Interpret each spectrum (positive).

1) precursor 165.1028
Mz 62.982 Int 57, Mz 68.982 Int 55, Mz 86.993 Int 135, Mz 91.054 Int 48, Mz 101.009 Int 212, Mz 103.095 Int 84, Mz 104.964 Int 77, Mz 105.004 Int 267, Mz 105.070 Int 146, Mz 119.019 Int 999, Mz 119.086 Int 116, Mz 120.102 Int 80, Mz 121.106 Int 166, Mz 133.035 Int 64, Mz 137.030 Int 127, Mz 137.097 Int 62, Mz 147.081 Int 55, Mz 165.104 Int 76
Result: Ion formula probably C9H13N2O+. This spectrum alone may not be enough to confirm it. Much of the strong signal is not assigned to this ion. tR 11.8 min.

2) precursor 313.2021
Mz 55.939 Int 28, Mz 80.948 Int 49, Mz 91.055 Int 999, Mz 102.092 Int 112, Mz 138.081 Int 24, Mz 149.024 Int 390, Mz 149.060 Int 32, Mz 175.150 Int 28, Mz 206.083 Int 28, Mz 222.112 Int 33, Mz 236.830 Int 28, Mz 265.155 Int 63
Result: By mass alone: 102.092 C5H12NO+, 91.055 C7H7+. Often a marker: 91.055 (benzyl or tropylium); isomers are possible. tR 11.8 min.

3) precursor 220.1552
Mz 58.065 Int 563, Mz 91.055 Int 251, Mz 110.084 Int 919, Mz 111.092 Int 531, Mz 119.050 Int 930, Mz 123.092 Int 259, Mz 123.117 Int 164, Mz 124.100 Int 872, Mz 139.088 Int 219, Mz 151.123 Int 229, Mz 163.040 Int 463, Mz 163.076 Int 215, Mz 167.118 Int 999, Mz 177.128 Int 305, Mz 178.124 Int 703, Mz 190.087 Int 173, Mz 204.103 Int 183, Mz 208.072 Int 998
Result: By mass alone: 151.123 C9H15N2+, 123.092 C7H11N2+, 111.092 C6H11N2+, 58.065 C3H8N+. tR 11.9 min.

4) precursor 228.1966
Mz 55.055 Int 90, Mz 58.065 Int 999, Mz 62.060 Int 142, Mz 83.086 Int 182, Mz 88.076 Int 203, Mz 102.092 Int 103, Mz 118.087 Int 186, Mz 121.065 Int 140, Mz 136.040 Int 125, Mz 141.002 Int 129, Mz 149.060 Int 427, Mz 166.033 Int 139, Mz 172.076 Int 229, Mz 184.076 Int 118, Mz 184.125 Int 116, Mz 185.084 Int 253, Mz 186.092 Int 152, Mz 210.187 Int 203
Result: Ion formula C13H26NO2+; adduct and structure open. This scan alone may not settle the call. tR 11.9 min.
Annotated peaks: 121.065: C8H9O+; 118.087: C5H12NO2+; 102.092: C5H12NO+; 88.076: C4H10NO+; 83.086: C6H11+; 62.060: C2H8NO+; 58.065: C3H8N+; 55.055: C4H7+

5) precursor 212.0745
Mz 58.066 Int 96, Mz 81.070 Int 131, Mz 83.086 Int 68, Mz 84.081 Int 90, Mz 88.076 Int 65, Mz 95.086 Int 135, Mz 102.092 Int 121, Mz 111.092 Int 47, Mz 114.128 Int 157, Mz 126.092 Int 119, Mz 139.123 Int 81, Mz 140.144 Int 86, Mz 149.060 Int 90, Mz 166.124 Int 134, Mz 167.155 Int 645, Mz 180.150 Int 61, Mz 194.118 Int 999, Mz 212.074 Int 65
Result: By mass alone: 126.092 C7H12NO+, 95.086 C7H11+, 88.076 C4H10NO+, 84.081 C5H10N+, 83.086 C6H11+, 81.070 C6H9+, 58.066 C3H8N+. tR 12.0 min.

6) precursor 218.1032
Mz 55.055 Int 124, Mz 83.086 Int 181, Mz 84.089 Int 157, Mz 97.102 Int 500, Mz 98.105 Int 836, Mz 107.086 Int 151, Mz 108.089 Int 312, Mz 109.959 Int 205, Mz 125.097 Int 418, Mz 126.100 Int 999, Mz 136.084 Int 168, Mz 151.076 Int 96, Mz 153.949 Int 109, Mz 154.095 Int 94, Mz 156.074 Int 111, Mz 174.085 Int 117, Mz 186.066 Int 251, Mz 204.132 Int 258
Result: By mass alone: 151.076 C9H11O2+, 83.086 C6H11+, 55.055 C4H7+. tR 12.0 min.

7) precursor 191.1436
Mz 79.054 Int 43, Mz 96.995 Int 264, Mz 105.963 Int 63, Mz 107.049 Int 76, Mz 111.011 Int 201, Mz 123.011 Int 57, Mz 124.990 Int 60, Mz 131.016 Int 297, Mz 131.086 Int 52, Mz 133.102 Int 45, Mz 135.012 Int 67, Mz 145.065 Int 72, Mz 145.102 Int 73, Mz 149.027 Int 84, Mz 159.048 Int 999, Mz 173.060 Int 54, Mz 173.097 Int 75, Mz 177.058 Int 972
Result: Ion formula probably C13H19O+. Much of the strong signal is not assigned to this ion. tR 12.0 min.

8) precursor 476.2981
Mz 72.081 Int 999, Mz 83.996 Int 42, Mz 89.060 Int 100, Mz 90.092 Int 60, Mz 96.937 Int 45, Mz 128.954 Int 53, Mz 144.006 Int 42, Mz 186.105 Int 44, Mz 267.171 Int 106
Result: By mass alone: 90.092 C4H12NO+, 89.060 C4H9O2+, 72.081 C4H10N+. Formula candidates: C22H42N3O8+ (78% of fragment height). tR 12.0 min.

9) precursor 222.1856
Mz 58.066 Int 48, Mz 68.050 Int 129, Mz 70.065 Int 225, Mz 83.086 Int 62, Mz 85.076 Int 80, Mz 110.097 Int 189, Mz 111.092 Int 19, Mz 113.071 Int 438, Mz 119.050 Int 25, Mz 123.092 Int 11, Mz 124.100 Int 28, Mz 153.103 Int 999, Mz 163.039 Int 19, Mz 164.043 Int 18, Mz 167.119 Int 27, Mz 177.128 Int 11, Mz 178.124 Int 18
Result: Likely formula C14H23NO ([M+H]+, ion C14H24NO+). Much of the strong signal is not assigned to this ion. tR 12.2 min.

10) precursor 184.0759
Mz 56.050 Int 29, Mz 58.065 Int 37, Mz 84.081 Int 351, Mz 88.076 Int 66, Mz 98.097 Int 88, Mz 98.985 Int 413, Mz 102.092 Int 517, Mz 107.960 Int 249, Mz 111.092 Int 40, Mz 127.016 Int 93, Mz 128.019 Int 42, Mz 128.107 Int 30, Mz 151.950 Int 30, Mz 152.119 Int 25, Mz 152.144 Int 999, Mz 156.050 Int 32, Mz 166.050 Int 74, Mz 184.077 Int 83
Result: By mass alone: 88.076 C4H10NO+. tR 12.2 min.

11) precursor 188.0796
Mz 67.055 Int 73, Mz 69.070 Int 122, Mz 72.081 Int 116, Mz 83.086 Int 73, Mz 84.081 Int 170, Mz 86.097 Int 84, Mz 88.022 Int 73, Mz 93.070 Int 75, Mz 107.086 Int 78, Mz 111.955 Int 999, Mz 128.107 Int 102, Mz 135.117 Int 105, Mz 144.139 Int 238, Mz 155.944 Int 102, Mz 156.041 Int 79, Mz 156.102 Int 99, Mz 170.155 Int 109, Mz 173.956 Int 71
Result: By mass alone: 93.070 C7H9+, 84.081 C5H10N+, 83.086 C6H11+, 72.081 C4H10N+, 69.070 C5H9+, 67.055 C5H7+. Often a marker: 84.081 (lysine or pipecolate immonium); isomers are possible. tR 12.2 min.

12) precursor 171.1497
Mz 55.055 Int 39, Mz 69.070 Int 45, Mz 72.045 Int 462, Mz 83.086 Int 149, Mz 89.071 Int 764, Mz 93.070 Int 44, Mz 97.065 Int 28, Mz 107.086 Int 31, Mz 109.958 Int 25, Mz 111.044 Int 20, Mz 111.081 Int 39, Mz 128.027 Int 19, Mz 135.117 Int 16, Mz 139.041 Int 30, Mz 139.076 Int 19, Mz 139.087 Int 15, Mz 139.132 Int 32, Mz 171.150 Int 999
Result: [M+H]+ of C9H18N2O; best candidate, uncertain: 3-Cyclohexyl-1,1-dimethylurea, CN(C)C(=O)NC1CCCCC1. tR 12.2 min.
Ranked candidates for C9H18N2O [M+H]+: 3-Cyclohexyl-1,1-dimethylurea, CN(C)C(=O)NC1CCCCC1 (0.64); other (0.36)
Annotated peaks: 171.150: C9H19N2O+ precursor; 111.081: C7H11O+ (C2H8N2 lost); 107.086: C8H11+ (CH8N2O lost); 93.070: C7H9+ (C2H10N2O lost); 89.071: C3H9N2O+ (C6H10 lost); 83.086: C6H11+ (C3H8N2O lost); 72.045: C3H6NO+ (C6H13N lost); 69.070: C5H9+; 55.055: C4H7+

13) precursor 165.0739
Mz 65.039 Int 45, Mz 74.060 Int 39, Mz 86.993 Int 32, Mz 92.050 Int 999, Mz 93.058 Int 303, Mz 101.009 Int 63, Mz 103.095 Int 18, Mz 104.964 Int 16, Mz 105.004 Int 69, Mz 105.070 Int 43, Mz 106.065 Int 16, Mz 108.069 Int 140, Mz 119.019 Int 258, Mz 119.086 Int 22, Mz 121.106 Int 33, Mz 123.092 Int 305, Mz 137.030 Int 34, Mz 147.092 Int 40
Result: No annotation. tR 12.3 min.

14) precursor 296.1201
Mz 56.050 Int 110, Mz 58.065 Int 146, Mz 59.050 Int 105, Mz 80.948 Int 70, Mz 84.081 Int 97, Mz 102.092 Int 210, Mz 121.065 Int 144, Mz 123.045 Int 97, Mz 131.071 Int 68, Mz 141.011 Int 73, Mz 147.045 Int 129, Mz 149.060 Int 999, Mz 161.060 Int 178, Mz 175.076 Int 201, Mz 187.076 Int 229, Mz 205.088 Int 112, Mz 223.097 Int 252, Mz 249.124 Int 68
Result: By mass alone: 84.081 C5H10N+, 59.050 C3H7O+, 58.065 C3H8N+, 56.050 C3H6N+. tR 12.3 min.

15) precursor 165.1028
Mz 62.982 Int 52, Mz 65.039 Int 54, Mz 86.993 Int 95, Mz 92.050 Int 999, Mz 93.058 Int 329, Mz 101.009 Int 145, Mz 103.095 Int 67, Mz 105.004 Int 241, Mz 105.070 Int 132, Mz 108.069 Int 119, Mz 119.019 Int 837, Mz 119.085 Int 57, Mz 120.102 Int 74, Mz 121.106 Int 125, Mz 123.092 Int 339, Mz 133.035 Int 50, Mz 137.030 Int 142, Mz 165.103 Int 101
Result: [M+H]+ of C9H12N2O; a weak lead is N-methyl-N'-phenylacetohydrazide, CC(=O)N(C)Nc1ccccc1 or something close to it. Class: Benzene and substituted derivatives. tR 12.4 min.
Ranked candidates for C9H12N2O [M+H]+: N-methyl-N'-phenylacetohydrazide, CC(=O)N(C)Nc1ccccc1 (0.18); other (0.82)
Annotated peaks: 165.103: C9H13N2O+ precursor; 123.092: C7H11N2+ (C2H2O lost); 108.069: C6H8N2+•; 105.070: C8H9+ (CH4N2O lost); 93.058: C6H7N+•; 92.050: C6H6N+ (C3H7NO lost); 65.039: C5H5+

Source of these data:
Mass spectrometer: Q Exactive
Preparation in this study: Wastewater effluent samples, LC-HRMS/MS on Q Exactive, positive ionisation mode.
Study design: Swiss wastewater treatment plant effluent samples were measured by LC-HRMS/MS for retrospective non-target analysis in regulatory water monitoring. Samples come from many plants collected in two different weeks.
Material: wastewater effluent
Method: positive mode LC-MS/MS Q Exactive
Dataset: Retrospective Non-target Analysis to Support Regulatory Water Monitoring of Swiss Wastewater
Tags: wastewater, wastewater effluent
